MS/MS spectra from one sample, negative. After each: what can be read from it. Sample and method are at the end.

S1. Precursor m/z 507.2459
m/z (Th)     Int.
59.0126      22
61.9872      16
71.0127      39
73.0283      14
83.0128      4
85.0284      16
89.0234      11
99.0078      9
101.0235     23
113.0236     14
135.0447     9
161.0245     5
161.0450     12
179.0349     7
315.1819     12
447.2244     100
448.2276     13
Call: Neutral losses: C2H4O2 to 447.2244. Candidate ion formulas, none certain: C24H35N4O8-, score 0.11. CE 27.5.

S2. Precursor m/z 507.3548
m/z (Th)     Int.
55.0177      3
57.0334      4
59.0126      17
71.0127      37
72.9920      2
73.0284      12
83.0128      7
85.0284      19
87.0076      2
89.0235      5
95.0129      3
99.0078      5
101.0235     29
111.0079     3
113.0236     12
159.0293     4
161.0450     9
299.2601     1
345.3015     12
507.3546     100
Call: Neutral losses: C6H10O5 to 345.3015. Candidate ion formulas, none certain: C27H47N4O5-, score 0.19. CE 27.5.

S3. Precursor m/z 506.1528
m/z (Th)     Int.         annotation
59.0126      37
61.9871      7
71.0126      35
72.9919      5
73.0283      11
85.0282      9
87.0076      11
89.0234      29
97.0288      4            C5H5O2-
101.0235     14
113.0238     9            C5H5O3-
115.0391     4
119.0342     4            C4H7O4-
125.0236     12           C6H5O3-
131.0343     13           C5H7O4-
143.0342     6            C6H7O4-
149.0450     9            C5H9O5-
150.0196     4            C7H4NO3-
150.0315     23           C8H6O3-•
161.0453     5            C6H9O5-
162.0193     5
180.0297     4            C8H6NO4-
293.0885     55           C11H17O9-
294.0913     5
340.0889     56           C11H18NO11-
341.0912     4
345.1548     11           C16H25O8-
506.1524     100          precursor
Call: Tentative composition C20H28NO14-. CE 27.5.

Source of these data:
Species named by the depositors: Michelia maudiae
Acquired on: Q Exactive
Dataset: Reference metabolome of Michelia maudiae, several tissues, redundant spectra removed
